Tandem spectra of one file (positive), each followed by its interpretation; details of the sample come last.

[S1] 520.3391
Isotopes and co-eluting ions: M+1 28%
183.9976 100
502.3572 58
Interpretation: Tentative composition C26H51NO7P+. A better scan would help confirm this. Much of the strong signal is not assigned to this ion. Retention 4811 s. CE 35.

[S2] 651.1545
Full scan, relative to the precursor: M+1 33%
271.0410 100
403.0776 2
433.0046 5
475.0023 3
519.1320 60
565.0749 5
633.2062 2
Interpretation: Composition C29H31O17+; not identified further. A better scan would help confirm this. Retention 4814 s. CE 35.

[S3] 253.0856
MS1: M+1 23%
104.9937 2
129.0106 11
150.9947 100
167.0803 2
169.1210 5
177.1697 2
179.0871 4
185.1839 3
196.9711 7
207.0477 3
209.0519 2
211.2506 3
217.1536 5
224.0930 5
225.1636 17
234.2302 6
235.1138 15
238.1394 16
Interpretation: Tentative composition C16H13O3+. A better scan would help confirm this. Much of the strong signal is not assigned to this ion. Retention 4814 s. CE 35.

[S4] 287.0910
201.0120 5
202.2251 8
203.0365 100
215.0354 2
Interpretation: Tentative composition C16H15O5+. Much of the strong signal is not assigned to this ion. The spectrum may be mixed. Retention 4815 s. CE 35.

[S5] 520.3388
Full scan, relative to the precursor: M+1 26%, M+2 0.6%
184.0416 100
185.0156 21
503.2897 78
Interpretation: Composition C26H51NO7P+; not identified further. A better scan would help confirm this. Much of the strong signal is not assigned to this ion. Retention 4816 s. CE 35.

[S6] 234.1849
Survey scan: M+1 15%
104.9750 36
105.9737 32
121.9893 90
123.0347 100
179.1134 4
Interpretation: Tentative composition C15H24NO+. Much of the strong signal is not assigned to this ion. Retention 4816 s. CE 35.

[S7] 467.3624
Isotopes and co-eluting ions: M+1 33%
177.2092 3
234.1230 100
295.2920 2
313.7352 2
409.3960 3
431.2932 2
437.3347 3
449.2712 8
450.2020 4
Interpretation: Tentative composition C30H47N2O2+. A better scan would help confirm this. Much of the strong signal is not assigned to this ion. Retention 4820 s. CE 35.

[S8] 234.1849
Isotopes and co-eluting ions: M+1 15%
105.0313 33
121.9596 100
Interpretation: Tentative composition C15H24NO+. Much of the strong signal is not assigned to this ion. Retention 4841 s. CE 35.

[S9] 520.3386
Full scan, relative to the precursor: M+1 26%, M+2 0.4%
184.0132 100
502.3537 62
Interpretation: Composition C26H51NO7P+; not identified further. A better scan would help confirm this. Estimated probability 0.94. Retention 4843 s. CE 35.

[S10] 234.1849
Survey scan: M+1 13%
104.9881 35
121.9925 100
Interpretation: Composition C15H24NO+; not identified further. A better scan would help confirm this. Much of the strong signal is not assigned to this ion. Retention 4843 s. CE 35.

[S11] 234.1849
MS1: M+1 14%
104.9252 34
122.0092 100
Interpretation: Composition C15H24NO+; not identified further. A better scan would help confirm this. Much of the strong signal is not assigned to this ion. Retention 4845 s. CE 35.

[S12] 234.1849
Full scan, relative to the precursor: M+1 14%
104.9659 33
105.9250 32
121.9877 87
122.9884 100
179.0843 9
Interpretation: Tentative composition C15H24NO+. Much of the strong signal is not assigned to this ion. Retention 4848 s. CE 35.

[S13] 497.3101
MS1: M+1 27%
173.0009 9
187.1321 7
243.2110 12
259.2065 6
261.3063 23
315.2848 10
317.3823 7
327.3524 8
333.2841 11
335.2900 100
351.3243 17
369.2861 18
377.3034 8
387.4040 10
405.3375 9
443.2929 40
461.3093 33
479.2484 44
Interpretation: Tentative composition C27H45O8+. A better scan would help confirm this. Much of the strong signal is not assigned to this ion. Retention 4853 s. CE 35.

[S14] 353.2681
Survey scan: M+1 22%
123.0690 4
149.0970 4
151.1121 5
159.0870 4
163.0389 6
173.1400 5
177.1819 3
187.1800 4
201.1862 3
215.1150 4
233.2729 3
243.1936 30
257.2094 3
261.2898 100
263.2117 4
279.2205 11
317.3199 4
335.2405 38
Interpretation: Composition C21H37O4+; not identified further. A better scan would help confirm this. Much of the strong signal is not assigned to this ion. Retention 4855 s. CE 35.

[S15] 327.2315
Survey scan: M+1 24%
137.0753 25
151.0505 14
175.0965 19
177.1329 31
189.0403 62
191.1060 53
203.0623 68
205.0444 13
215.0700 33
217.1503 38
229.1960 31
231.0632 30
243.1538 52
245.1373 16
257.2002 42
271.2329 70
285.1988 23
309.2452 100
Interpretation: Tentative composition C22H31O2+. Much of the strong signal is not assigned to this ion. Retention 4866 s. CE 35.

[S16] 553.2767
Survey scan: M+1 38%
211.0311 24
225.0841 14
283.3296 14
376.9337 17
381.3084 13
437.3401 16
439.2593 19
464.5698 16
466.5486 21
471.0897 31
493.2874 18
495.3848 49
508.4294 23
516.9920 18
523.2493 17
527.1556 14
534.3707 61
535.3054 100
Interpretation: Tentative composition C27H46KO9+. Another ion of the same compound would help confirm this. Much of the strong signal is not assigned to this ion. Retention 4867 s. CE 35.

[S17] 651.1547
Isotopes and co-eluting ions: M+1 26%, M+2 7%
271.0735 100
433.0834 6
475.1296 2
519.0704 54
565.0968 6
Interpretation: Composition C29H31O17+; not identified further. A better scan would help confirm this. Retention 4871 s. CE 35.

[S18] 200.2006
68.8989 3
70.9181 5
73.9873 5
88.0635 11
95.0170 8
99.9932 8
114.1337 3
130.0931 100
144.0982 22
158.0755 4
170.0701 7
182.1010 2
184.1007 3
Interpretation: Tentative composition C12H26NO+. Much of the strong signal is not assigned to this ion. The spectrum may be mixed. Retention 4873 s. CE 35.

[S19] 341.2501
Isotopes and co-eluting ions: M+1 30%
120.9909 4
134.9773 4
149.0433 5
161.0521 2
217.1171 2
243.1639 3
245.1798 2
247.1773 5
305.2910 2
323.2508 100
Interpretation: Tentative composition C20H37O2S+. A better scan would help confirm this. Much of the strong signal is not assigned to this ion. Retention 4884 s. CE 35.

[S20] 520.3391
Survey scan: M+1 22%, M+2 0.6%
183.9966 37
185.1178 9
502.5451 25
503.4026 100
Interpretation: Tentative composition C26H51NO7P+. A better scan would help confirm this. Much of the strong signal is not assigned to this ion. Retention 4898 s. CE 35.

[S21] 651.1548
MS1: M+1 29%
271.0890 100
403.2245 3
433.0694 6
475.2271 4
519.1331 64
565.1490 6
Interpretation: Composition C29H31O17+; not identified further. A better scan would help confirm this. Much of the strong signal is not assigned to this ion. Retention 4906 s. CE 35.

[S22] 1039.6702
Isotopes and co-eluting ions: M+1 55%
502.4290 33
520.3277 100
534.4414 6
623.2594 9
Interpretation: Tentative composition C52H101N2O14P2+. Another ion of the same compound would help confirm this. Much of the strong signal is not assigned to this ion. Retention 4912 s. CE 35.

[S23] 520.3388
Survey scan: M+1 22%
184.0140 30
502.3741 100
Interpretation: Composition C26H51NO7P+; not identified further. A better scan would help confirm this. Much of the strong signal is not assigned to this ion. Retention 4925 s. CE 35.

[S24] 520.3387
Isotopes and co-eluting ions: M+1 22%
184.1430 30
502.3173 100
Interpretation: Composition C26H51NO7P+; not identified further. A better scan would help confirm this. Much of the strong signal is not assigned to this ion. Retention 4927 s. CE 35.

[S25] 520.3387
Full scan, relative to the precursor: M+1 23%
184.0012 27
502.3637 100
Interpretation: Composition C26H51NO7P+; not identified further. A better scan would help confirm this. Much of the strong signal is not assigned to this ion. Retention 4929 s. CE 35.

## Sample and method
Listed for the study as a whole: Petroselinum crispum, blank sample
Instrument: LTQ-FT (Thermo Fisher Scientific)
Sample metadata: treatment: greenhouse grown, 34S labeled; tissue: shoot; cultivar: Paramount
Dataset: LC-MS analysis of parsley
